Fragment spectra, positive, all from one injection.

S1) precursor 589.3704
strong (>30%): 89.059 [C4H9O2+] 124.999 [C2H6O4P+] 133.085 169.025 [C4H10O5P+]
medium (5-30%): 57.069 [C4H9+] 71.085 [C5H11+] 85.101 [C6H13+] 170.029 177.112 [C8H17O4+] 213.052 [C6H14O6P+] 257.078 [C8H18O7P+] 301.103 [C10H22O8P+] 407.167 [C14H32O11P+] 408.170
Result: Ion C27H58O11P+, likely [M+H]+ of C27H57O11P; structure open. Estimated probability 0.79. Eluted at 605 s.
Chance of each structure for C27H57O11P [M+H]+: CCCCCCCCCCCCCOCCOCCOCCOCCOCCOCCOCCOP(=O)(O)O (in silico), p=6%; CC(C)CCCCCCCCCCOCCOCCOCCOCCOCCOCCOCCOP(=O)(O)O (in silico), p=4%; other, p=90%

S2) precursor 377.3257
strong (>30%): 71.085 [C5H11+] 85.101 [C6H13+] 89.059 133.085 195.122 [C8H19O5+]
medium (5-30%): 57.070 [C4H9+] 107.070 [C4H11O3+] 151.096 [C6H15O4+] 177.112
weak (<5%): 90.062 130.086 134.089 196.126 227.200
Result: Tentatively 2-[2-[2-(2-tridecoxyethoxy)ethoxy]ethoxy]ethanol, CCCCCCCCCCCCCOCCOCCOCCOCCO or a related isomer (C21H44O5, [M+H]+). Likely class: Organooxygen compounds. Estimated probability 0.58. Eluted at 614 s.
Chance of each structure for C21H44O5 [M+H]+: 2-[2-[2-(2-tridecoxyethoxy)ethoxy]ethoxy]ethanol, CCCCCCCCCCCCCOCCOCCOCCOCCO, p=58%; other, p=42%

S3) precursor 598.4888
strong (>30%): 57.069 [C4H9+] 71.085 [C5H11+] 85.101 [C6H13+] 89.059 111.116 [C8H15+] 117.054 [C5H9O3+] 133.085
medium (5-30%): 97.100 [C7H13+] 99.116 [C7H15+] 113.131 [C8H17+] 117.090 [C6H13O2+] 131.105 [C7H15O2+] 161.080 [C7H13O4+] 177.112
Result: Tentatively CCCCCCCCCCCCCCCOCCOCCOCCOCCOCCOCCOCCOCCO or a related isomer (C31H64O9, [M+NH4]+). Estimated probability 0.59. Eluted at 626 s.
Chance of each structure for C31H64O9 [M+NH4]+: CCCCCCCCCCCCCCCOCCOCCOCCOCCOCCOCCOCCOCCO, p=59%; other, p=41%

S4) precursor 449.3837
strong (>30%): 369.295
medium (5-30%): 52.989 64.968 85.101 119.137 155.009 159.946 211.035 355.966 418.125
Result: Tentative composition C25H53O6+. A better scan would help confirm this. Eluted at 632 s.

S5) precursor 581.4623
strong (>30%): 71.085 [C5H11+] 85.101 [C6H13+] 89.059 133.086 367.110 501.374 [C28H53O7+ (loss of C3H12O2)]
medium (5-30%): 57.070 [C4H9+] 69.069 [C5H9+] 111.116 [C8H15+] 177.111 217.103 275.110 323.081 439.335
Result: Ion C31H65O9+, likely [M+H]+ of C31H64O9; structure open. Estimated probability 0.80. Eluted at 632 s.
Chance of each structure for C31H64O9 [M+H]+: CCCCCCCCCCCCCCCOCCOCCOCCOCCOCCOCCOCCOCCO, p=45%; other, p=55%

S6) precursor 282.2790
strong (>30%): 247.241 [C18H31+ (loss of H2O + NH3)] 265.252 [C18H33O+ (loss of NH3)] 282.278 [C18H36NO+ (precursor)]
medium (5-30%): 83.085 [C6H11+] 95.085 [C7H11+] 97.101 [C7H13+] 100.075 [C5H10NO+] 109.101 [C8H13+] 111.116 [C8H15+] 114.091 [C6H12NO+] 121.101 [C9H13+] 128.107 [C7H14NO+] 135.116 [C10H15+] 149.132 [C11H17+]
Result: Tentatively the lipid FA 18:1 amide (C18H35NO, [M+H]+). Estimated probability 0.54. Eluted at 633 s.

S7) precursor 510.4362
strong (>30%): 71.085 [C5H11+] 85.101 [C6H13+] 89.059 117.054 [C5H9O3+] 133.085
medium (5-30%): 57.069 [C4H9+] 59.049 [C3H7O+] 97.100 [C7H13+] 99.116 [C7H15+] 111.116 [C8H15+] 125.131 [C9H17+] 147.101 [C7H15O3+] 161.080 [C7H13O4+] 177.111
Result: Tentatively CCCCCCCCCCCCCCCOCCOCCOCCOCCOCCOCCO or a related isomer (C27H56O7, [M+NH4]+). Estimated probability 0.51. Eluted at 633 s.
Chance of each structure for C27H56O7 [M+NH4]+: CCCCCCCCCCCCCCCOCCOCCOCCOCCOCCOCCO, p=10%; CCCCCCCCCCCCCCOCCOCCOCCOCCOCCOCCOC (in silico), p=3%; CCCCCCCCCCCCCOCC(C)OCC(C)OCCOCCOCCOCCO, p=3%; other, p=84%

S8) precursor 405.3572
strong (>30%): 57.069 [C4H9+] 71.085 [C5H11+] 85.101 [C6H13+]
medium (5-30%): 59.049 [C3H7O+] 69.069 [C5H9+] 83.085 [C6H11+] 89.059 97.101 [C7H13+] 103.075 [C5H11O2+] 111.116 [C8H15+] 113.132 [C8H17+] 125.132 [C9H17+] 147.101 [C7H15O3+] 325.270
Result: Ion C23H49O5+, likely [M+H]+ of C23H48O5; structure open. Estimated probability 0.79. Eluted at 634 s.

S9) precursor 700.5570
strong (>30%): 69.906 71.085 [C5H11+] 85.101 [C6H13+] 89.059 [C4H9O2+] 111.116 [C8H15+] 117.054 [C5H9O3+] 133.085 255.095 266.878 500.194 587.228 598.408 620.433 672.272
Result: Tentative composition C36H78NO11+. Estimated probability 0.86. Eluted at 634 s.

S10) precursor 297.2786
strong (>30%): 97.101 [C7H13+] 135.116 [C10H15+] 149.132 [C11H17+] 163.148 [C12H19+] 247.241 [C18H31+ (loss of CH6O2)] 265.252 [C18H33O+ (loss of CH4O)]
medium (5-30%): 69.069 [C5H9+] 81.069 [C6H9+] 83.085 [C6H11+] 95.085 [C7H11+] 109.101 [C8H13+] 111.116 [C8H15+] 121.101 [C9H13+] 177.163
Result: Ion C19H37O2+, likely [M+H]+ of C19H36O2; structure open. Estimated probability 0.84. Eluted at 636 s.

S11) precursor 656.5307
strong (>30%): 57.070 [C4H9+] 71.085 [C5H11+] 85.101 [C6H13+] 89.059 133.085
medium (5-30%): 97.101 [C7H13+] 111.116 [C8H15+] 125.132 [C9H17+] 131.106 [C7H15O2+] 140.183 161.203 273.056 500.217 512.389
Result: Tentatively CCCCCCCCCCCCCCCCOCCOCCOCCOCCOCCOCCOCCOCCOCCO or a related isomer (C34H70O10, [M+NH4]+). Estimated probability 0.51. Eluted at 636 s.
Chance of each structure for C34H70O10 [M+NH4]+: CCCCCCCCCCCCCCCCOCCOCCOCCOCCOCCOCCOCCOCCOCCO, p=42%; CCCCCCCCCCCCCOCCOCCOCCOCCOCCOCCOCCOCCOCCOC(C)C, p=20%; CCCCCCCCCCCCCOCC(C)OCC(C)OCC(C)OCCOCCOCCOCCOCCOCCO, p=6%; CCCCCCCCCCCCCCOCC(C)OCC(C)OCCOCCOCCOCCOCCOCCOCCO, p=4%; other, p=28%

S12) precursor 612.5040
strong (>30%): 57.070 [C4H9+] 71.085 [C5H11+] 85.101 [C6H13+] 89.059 133.086
medium (5-30%): 69.070 [C5H9+] 87.044 [C4H7O2+] 97.101 [C7H13+] 99.117 [C7H15+] 111.116 [C8H15+] 113.132 [C8H17+] 125.132 [C9H17+] 131.106 [C7H15O2+] 147.101 [C7H15O3+]
Result: Tentatively CCCCCCCCCCCCCCCCOCCOCCOCCOCCOCCOCCOCCOCCO or a related isomer (C32H66O9, [M+NH4]+). Estimated probability 0.52. Eluted at 639 s.
Chance of each structure for C32H66O9 [M+NH4]+: CCCCCCCCCCCCCOCC(C)OCC(C)OCC(C)OCCOCCOCCOCCOCCO, p=16%; CCCCCCCCCCCCCOCCOCCOCCOCCOCCOCCOCCOCCOC(C)C, p=10%; CCCCCCCCCCCCCCCCOCCOCCOCCOCCOCCOCCOCCOCCO, p=6%; other, p=68%

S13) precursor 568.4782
strong (>30%): 57.069 [C4H9+] 71.085 [C5H11+] 85.101 [C6H13+] 89.059 111.117 [C8H15+] 133.085
medium (5-30%): 69.069 [C5H9+] 97.101 [C7H13+] 99.116 [C7H15+] 103.075 [C5H11O2+] 113.132 [C8H17+] 125.132 [C9H17+] 131.106 [C7H15O2+] 147.101 [C7H15O3+]
Result: Ion C30H66NO8+, likely [M+NH4]+ of C30H62O8; structure open. Estimated probability 0.97. Eluted at 642 s.
Chance of each structure for C30H62O8 [M+NH4]+: CCCCCCCCCCCCCOCC(C)OCC(C)OCC(C)OCCOCCOCCOCCO, p=20%; CCCCCCCCCCCCCOCCOCCOCCOCCOCCOCCOCCOC(C)C, p=5%; other, p=75%

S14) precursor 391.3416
strong (>30%): 89.059 133.085
medium (5-30%): 57.070 [C4H9+] 71.085 [C5H11+] 85.101 [C6H13+] 107.070 [C4H11O3+] 130.086 151.096 [C6H15O4+] 177.112 195.122 [C8H19O5+]
weak (<5%): 83.085 97.101 [C7H13+] 111.116 251.046
Result: Tentatively 2-[2-[2-(2-tetradecoxyethoxy)ethoxy]ethoxy]ethanol, CCCCCCCCCCCCCCOCCOCCOCCOCCO or a related isomer (C22H46O5, [M+H]+). Estimated probability 0.64. Eluted at 644 s.
Chance of each structure for C22H46O5 [M+H]+: 2-[2-[2-(2-tetradecoxyethoxy)ethoxy]ethoxy]ethanol, CCCCCCCCCCCCCCOCCOCCOCCOCCO, p=64%; other, p=36%

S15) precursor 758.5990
strong (>30%): 283.262 [C18H35O2+]
medium (5-30%): 71.085 [C5H11+] 85.101 [C6H13+] 89.059 [C4H9O2+] 133.086
weak (<5%): 57.069 177.112
Result: Tentative composition C39H84NO12+. Estimated probability 0.66. Eluted at 644 s.

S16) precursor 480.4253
strong (>30%): 57.069 [C4H9+] 71.085 [C5H11+] 85.101 [C6H13+] 103.075 [C5H11O2+] 111.116 [C8H15+]
medium (5-30%): 69.069 [C5H9+] 83.085 [C6H11+] 89.059 97.101 [C7H13+] 99.116 [C7H15+] 113.132 [C8H17+] 125.132 [C9H17+] 131.069 [C6H11O3+] 147.101 [C7H15O3+]
Result: Tentatively CCCCCCCCCCCCCOCC(C)OCC(C)OCC(C)OCCOCCO or a related isomer (C26H54O6, [M+NH4]+). Likely class: Organooxygen compounds. Estimated probability 0.51. Eluted at 648 s.
Chance of each structure for C26H54O6 [M+NH4]+: CCCCCCCCCCCCCOCC(C)OCC(C)OCC(C)OCCOCCO, p=35%; CCCCCCCCCCCCCCOCC(C)OCC(C)OCCOCCOCCO, p=5%; other, p=60%

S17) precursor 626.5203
strong (>30%): 57.070 [C4H9+] 71.085 [C5H11+] 85.101 [C6H13+] 89.059
medium (5-30%): 97.101 [C7H13+] 99.116 [C7H15+] 103.075 [C5H11O2+] 111.116 [C8H15+] 113.132 [C8H17+] 125.132 [C9H17+] 131.106 [C7H15O2+] 133.085 147.101 [C7H15O3+] 283.263 [C18H35O2+]
Result: Tentatively CCCCCCCCCCCCCCOCC(C)OCC(C)OCC(C)OCCOCCOCCOCCOCCO or a related isomer (C33H68O9, [M+NH4]+). Likely class: Organooxygen compounds. Estimated probability 0.52. Eluted at 650 s.
Chance of each structure for C33H68O9 [M+NH4]+: CCCCCCCCCCCCCOCC(C)OCC(C)OCC(C)OCC(C)OCCOCCOCCOCCO, p=22%; CCCCCCCCCCCCCCOCC(C)OCC(C)OCC(C)OCCOCCOCCOCCOCCO, p=7%; CCCCCCCCCCCCOCC(C)OCC(C)OCC(C)OCC(C)OCC(C)OCCOCCOCCO, p=4%; other, p=67%

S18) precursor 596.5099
strong (>30%): 57.069 [C4H9+] 71.085 [C5H11+] 85.101 [C6H13+] 111.116 [C8H15+]
medium (5-30%): 59.049 [C3H7O+] 69.069 [C5H9+] 83.085 [C6H11+] 89.059 97.101 [C7H13+] 99.116 [C7H15+] 103.075 [C5H11O2+] 125.132 [C9H17+] 131.106 [C7H15O2+] 147.101 [C7H15O3+]
Result: Tentatively CCCCCCCCCCCCCOCC(C)OCC(C)OCC(C)OCC(C)OCC(C)OCCOCCO or a related isomer (C32H66O8, [M+NH4]+). Estimated probability 0.52. Eluted at 665 s.
Chance of each structure for C32H66O8 [M+NH4]+: CCCCCCCCCCCCCOCC(C)OCC(C)OCC(C)OCC(C)OCC(C)OCCOCCO, p=25%; CCCCCCCCCCCCCCOCC(C)OCC(C)OCC(C)OCC(C)OCCOCCOCCO, p=3%; other, p=72%

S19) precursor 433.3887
strong (>30%): 57.070 [C4H9+] 71.085 [C5H11+] 85.101 [C6H13+]
medium (5-30%): 59.049 [C3H7O+] 69.069 [C5H9+] 72.088 83.085 [C6H11+] 86.104 97.101 [C7H13+] 99.116 [C7H15+] 111.116 [C8H15+] 113.132 [C8H17+] 117.090 [C6H13O2+] 125.132 [C9H17+]
Result: Ion C25H53O5+, likely [M+H]+ of C25H52O5; structure open. Estimated probability 0.86. Eluted at 667 s.
Chance of each structure for C25H52O5 [M+H]+: CCCCCCCCCCCCCOCC(C)OCC(C)OCC(C)OCC(C)O (in silico), p=16%; other, p=84%

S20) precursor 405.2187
strong (>30%): 265.062 [C13H14O4P+] 335.140 [C18H24O4P+ (loss of C5H10)] 405.217 [C23H34O4P+ (precursor)]
medium (5-30%): 71.085 [C5H11+] 336.143
weak (<5%): 266.065
Result: Ion C23H34O4P+, likely [M+H]+ of C23H33O4P; structure open. Estimated probability 0.87. Eluted at 675 s.
Chance of each structure for C23H33O4P [M+H]+: CCC(C)(C)c1ccc(OP(=O)(OC)Oc2ccc(C(C)(C)CC)cc2)cc1 (in silico), p=17%; other, p=83%

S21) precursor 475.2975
strong (>30%): 265.062 [C13H14O4P+] 335.140 [C18H24O4P+] 405.218 [C23H34O4P+ (loss of C5H10)]
medium (5-30%): 336.143 406.221
weak (<5%): 71.085 [C5H11+]
Result: Tentative composition C28H44O4P+. Estimated probability 0.85. Eluted at 676 s.

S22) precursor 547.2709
strong (>30%): 547.269 [C34H35N4O3+ (precursor)]
weak (<5%): 476.212 487.251 488.259 491.241 [C31H31N4O2+ (loss of C3H4O)] 504.250 505.254 515.243 [C33H31N4O2+ (loss of CH4O)] 516.250 [C33H32N4O2+•] 517.257 [C33H33N4O2+ (loss of CH2O)] 519.275 [C33H35N4O2+ (loss of CO)] 520.278 532.245 [C33H32N4O3+•] 533.250 [C33H33N4O3+ (loss of CH2)]
Result: Tentative composition C34H35N4O3+. Estimated probability 0.54. Eluted at 677 s.
Chance of each structure for C34H34N4O3 [M+H]+: C=CC1=C(C)C2=NC1=CC1=NC(=CC3=C(C)C4=C(O)C5(OC)C(=O)CCC6C(=C5C4=N3)NC(=C2)C6C)C(CC)=C1C, p=45%; other, p=55%

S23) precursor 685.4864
strong (>30%): 685.483 [C36H70NaO10+ (precursor)]
weak (<5%): 485.307 [C24H46NaO8+] 513.338 [C26H50NaO8+] 541.366
Result: Ion C36H70NaO10+, likely [M+Na]+ of C36H70O10; structure open. A better scan would help confirm this. Estimated probability 0.70. Eluted at 690 s.
Chance of each structure for C36H70O10 [M+Na]+: CCCCCCCCCCCC(=O)OCCOCCOCCOCCOCCOCCOCCOC(=O)CCCCCCCCC, p=29%; other, p=71%

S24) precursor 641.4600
strong (>30%): 641.458 [C34H66NaO9+ (precursor)]
weak (<5%): 441.281 [C22H42NaO7+] 469.312 [C24H46NaO7+]
Result: Ion C34H66NaO9+, likely [M+Na]+ of C34H66O9; structure open. Estimated probability 0.83. Eluted at 692 s.
Chance of each structure for C34H66O9 [M+Na]+: CCCCCCCCCCCC(=O)OCCOCCOCCOCCOCCOCCOC(=O)CCCCCCCCC, p=43%; other, p=57%

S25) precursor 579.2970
strong (>30%): 564.271 [C34H36N4O4+•] 579.294 [C35H39N4O4+ (precursor)]
weak (<5%): 327.252 421.238 422.247 508.283 [C34H38NO3+ (loss of CHN3O)] 536.273 547.269
Result: Ion C35H39N4O4+, likely [M+H]+ of C35H38N4O4; structure open. Estimated probability 0.71. Eluted at 693 s.
Chance of each structure for C35H38N4O4 [M+H]+: CCC1=C(C)C2=NC1=CC1=C(C)C3=C(O)CC(=C4NC(=C(C)C5=NC(=C2)C(C(C)=O)=C5C)C(C)C4CCC(=O)OC)C3=N1, p=14%; CCC(O)=C1C2=NC(=C1C)C=C1NC(=C3CC(=O)C4=C(C)C(=CC5=NC(=C2)C(C)=C5CC)N=C34)C(CCC(=O)OC)C1C, p=9%; other, p=77%

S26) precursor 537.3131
strong (>30%): 327.077 [C18H16O4P+] 397.155 [C23H26O4P+] 467.233 [C28H36O4P+ (loss of C5H10)] 468.237 537.311 [C33H46O4P+ (precursor)]
medium (5-30%): 71.085 [C5H11+] 328.081 398.159
Result: Tentatively tris[4-(2-methylbutan-2-yl)phenyl] phosphate, CCC(C)(C)c1ccc(OP(=O)(Oc2ccc(C(C)(C)CC)cc2)Oc2ccc(C(C)(C)CC)cc2)cc1 or a related isomer (C33H45O4P, [M+H]+). Estimated probability 0.50. Eluted at 701 s.
Chance of each structure for C33H45O4P [M+H]+: tris[4-(2-methylbutan-2-yl)phenyl] phosphate, CCC(C)(C)c1ccc(OP(=O)(Oc2ccc(C(C)(C)CC)cc2)Oc2ccc(C(C)(C)CC)cc2)cc1, p=42%; tris[2-(2-methylbutan-2-yl)phenyl] phosphate, CCC(C)(C)c1ccccc1OP(=O)(Oc1ccccc1C(C)(C)CC)Oc1ccccc1C(C)(C)CC, p=10%; other, p=48%

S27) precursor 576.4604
strong (>30%): 227.200 [C14H27O2+] 576.459 [C33H63NNaO5+ (precursor)]
medium (5-30%): 334.234 [C18H33NNaO3+]
weak (<5%): 195.122
Result: Likely NAGly 15:0/16:0, CCCCCCCCCCCCCCC(=O)OC(CCCCCCCC)CCCCCCC(=O)NCC(=O)O or a close isomer (C33H63NO5, [M+Na]+). A better scan would help confirm this. Estimated probability 0.82. Eluted at 791 s.
Chance of each structure for C33H63NO5 [M+Na]+: Topostin B-553, CCCCCCCCCCCCCC(CC(=O)NCC(=O)O)OC(=O)CCCCCCCCCCCC(C)C, p=26%; NAGly 15:0/16:0, CCCCCCCCCCCCCCC(=O)OC(CCCCCCCC)CCCCCCC(=O)NCC(=O)O, p=24%; CC(C)CCCCCCCCCCCC(=O)OC(CCCCCCCCCCC(C)C)CC(=O)NCC(=O)O, p=7%; CC(C)CCCCCCCCCCCC(CC(=O)NCC(=O)O)OC(=O)CCCCCCCCCCC(C)C, p=5%; other, p=38%

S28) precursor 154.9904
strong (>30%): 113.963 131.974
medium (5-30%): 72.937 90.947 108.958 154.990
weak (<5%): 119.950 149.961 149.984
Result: Reads as inorganic or metal-containing ion. Estimated probability 0.80. Eluted at 837 s.

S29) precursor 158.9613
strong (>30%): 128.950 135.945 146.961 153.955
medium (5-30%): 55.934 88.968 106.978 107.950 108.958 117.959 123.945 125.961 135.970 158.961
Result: Reads as inorganic or metal-containing ion. Estimated probability 0.80. Eluted at 841 s.

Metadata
Source given for the study: environmental samples
Acquired on: LTQ Orbitrap Elite
Site: Imperial Beach
Latitude and longitude as deposited: 32.58 N, 117.14 W
Material: seawater or river water
Extract: PPL solid-phase extraction
Method: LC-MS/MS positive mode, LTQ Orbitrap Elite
Setting: pier ocean water
Title: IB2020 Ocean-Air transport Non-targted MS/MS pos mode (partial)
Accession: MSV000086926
